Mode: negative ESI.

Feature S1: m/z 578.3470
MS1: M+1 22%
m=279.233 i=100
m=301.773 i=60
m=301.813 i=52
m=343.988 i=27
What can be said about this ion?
Best ion formula, uncertain: C28H53NO9P-. Some main peaks are unassigned, so the spectrum may be mixed. Retention time: 75 s. CE 40.

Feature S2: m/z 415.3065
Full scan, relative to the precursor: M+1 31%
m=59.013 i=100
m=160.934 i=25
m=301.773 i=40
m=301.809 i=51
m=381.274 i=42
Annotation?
Best ion formula, uncertain: C23H43O6-. A better scan would help confirm this. Some main peaks are unassigned, so the spectrum may be mixed. Retention time: 75 s. CE 40.

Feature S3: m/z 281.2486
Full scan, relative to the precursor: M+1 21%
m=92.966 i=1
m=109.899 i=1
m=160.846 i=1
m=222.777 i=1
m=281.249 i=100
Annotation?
Best ion formula, uncertain: C18H33O2-. A better scan would help confirm this. Retention time: 76 s. CE 40.

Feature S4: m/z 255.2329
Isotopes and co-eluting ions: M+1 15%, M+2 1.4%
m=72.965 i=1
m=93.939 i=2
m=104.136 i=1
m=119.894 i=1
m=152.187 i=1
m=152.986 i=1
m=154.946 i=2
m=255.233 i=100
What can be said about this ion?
Best ion formula, uncertain: C16H31O2-. A better scan would help confirm this. Retention time: 77 s. CE 40.

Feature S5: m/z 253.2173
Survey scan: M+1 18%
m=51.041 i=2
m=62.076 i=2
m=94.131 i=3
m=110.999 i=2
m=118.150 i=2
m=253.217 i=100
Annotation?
Best ion formula, uncertain: C16H29O2-. A better scan would help confirm this. Retention time: 78 s. CE 40.

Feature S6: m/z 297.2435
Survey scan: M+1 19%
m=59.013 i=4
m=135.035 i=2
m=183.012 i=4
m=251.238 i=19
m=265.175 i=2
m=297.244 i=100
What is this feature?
Best ion formula, uncertain: C18H33O3-. Estimated probability 0.59. Retention time: 78 s. CE 40.
Fragment ions: 297.244: precursor; 251.238: C17H31O- (CH2O2 lost)

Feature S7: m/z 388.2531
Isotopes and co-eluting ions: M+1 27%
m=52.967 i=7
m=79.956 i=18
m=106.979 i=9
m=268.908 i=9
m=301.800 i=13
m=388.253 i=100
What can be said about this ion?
Best ion formula, uncertain: C20H38NO4S-. Retention time: 79 s. CE 40.

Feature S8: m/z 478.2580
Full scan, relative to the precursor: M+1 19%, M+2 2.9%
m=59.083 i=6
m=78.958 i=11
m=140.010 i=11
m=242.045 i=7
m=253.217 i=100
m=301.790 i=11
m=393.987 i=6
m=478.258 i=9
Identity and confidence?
Ion C22H41NO8P-, likely [M-H]- of C22H42NO8P; structure open. A better scan would help confirm this. Estimated probability 0.75. Retention time: 79 s. CE 40.
Possible structures for C22H42NO8P [M-H]- (probability): CCCCCCC=CCCCCCCCC(=O)OCCCOP(=O)(O)OCC(N)C(=O)O (0.26); CCCCCC=CCCCCCCCC(=O)NCCOP(=O)(O)OCC(O)COC(C)=O (0.03); none of these (0.71)
Fragment ions: 478.258: precursor; 253.217: C16H29O2-; 78.958: O3P-

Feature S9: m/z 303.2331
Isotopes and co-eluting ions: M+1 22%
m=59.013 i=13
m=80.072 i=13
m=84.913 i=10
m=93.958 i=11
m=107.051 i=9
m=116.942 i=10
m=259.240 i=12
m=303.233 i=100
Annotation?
Ion formula C20H31O2-; adduct and structure open. A better scan would help confirm this. Retention time: 79 s. CE 40.

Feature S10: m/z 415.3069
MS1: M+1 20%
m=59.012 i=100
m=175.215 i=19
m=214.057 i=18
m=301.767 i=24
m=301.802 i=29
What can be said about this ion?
Best ion formula, uncertain: C23H43O6-. Retention time: 80 s. CE 40.

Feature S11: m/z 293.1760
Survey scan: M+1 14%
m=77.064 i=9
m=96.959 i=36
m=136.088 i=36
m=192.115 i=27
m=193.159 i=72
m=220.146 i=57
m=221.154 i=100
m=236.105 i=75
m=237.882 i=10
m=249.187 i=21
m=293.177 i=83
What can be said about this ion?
Formula candidates: C17H25O4- (64% of fragment height). Under C17H25O4-: main product ions: 221.154 C14H21O2-, 193.159 C13H21O-. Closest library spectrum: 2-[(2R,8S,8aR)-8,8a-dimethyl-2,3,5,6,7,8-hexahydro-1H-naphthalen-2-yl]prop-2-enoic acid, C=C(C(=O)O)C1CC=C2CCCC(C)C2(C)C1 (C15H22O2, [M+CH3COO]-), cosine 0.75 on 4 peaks; too weak to name it. Retention time: 80 s. CE 40.

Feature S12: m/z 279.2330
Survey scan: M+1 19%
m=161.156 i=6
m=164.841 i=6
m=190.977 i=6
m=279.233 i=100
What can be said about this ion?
Best ion formula, uncertain: C18H31O2-. Retention time: 80 s. CE 40.

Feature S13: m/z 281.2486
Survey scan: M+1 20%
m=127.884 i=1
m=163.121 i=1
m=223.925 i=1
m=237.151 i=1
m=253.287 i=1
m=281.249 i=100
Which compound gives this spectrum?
Best ion formula, uncertain: C18H33O2-. A better scan would help confirm this. Retention time: 80 s. CE 40.

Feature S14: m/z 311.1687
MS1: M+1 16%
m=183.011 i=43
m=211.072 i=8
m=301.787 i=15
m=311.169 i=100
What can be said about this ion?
Best ion formula, uncertain: C17H27O3S-. Estimated probability 0.53. Retention time: 80 s. CE 40.
Possible structures for C17H28O3S [M-H]- (probability): 4-undecan-3-ylbenzenesulfonic acid, CCCCCCCCC(CC)c1ccc(S(=O)(=O)O)cc1 (0.08); 4-undecylbenzenesulfonic acid, CCCCCCCCCCCc1ccc(S(=O)(=O)O)cc1 (0.03); none of these (0.89)
Fragment ions: 311.169: precursor; 183.011: C8H7O3S-

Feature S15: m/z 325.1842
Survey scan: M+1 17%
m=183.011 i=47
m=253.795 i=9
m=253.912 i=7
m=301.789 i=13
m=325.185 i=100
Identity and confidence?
Best ion formula, uncertain: C18H29O3S-. A better scan would help confirm this. Estimated probability 0.88. Retention time: 81 s. CE 40.
Possible structures for C18H30O3S [M-H]- (probability): Dodecylbenzenesulfonic acid, CCCCCCCCCCCCc1ccc(S(=O)(=O)O)cc1 (0.21); 4-dodecan-3-ylbenzenesulfonic acid, CCCCCCCCCC(CC)c1ccc(S(=O)(=O)O)cc1 (0.09); 2-dodecylbenzenesulfonic acid, CCCCCCCCCCCCc1ccccc1S(=O)(=O)O (0.07); none of these (0.63)
Fragment ions: 325.185: precursor; 183.011: C8H7O3S-

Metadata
Organism: Homo sapiens
Mass spectrometer: Thermo Q Exactive HF hybrid Orbitrap
Run details: material: A549 cells; time: 4 days; strain: A549; treatment: mock infection (DMEM only)
Dataset: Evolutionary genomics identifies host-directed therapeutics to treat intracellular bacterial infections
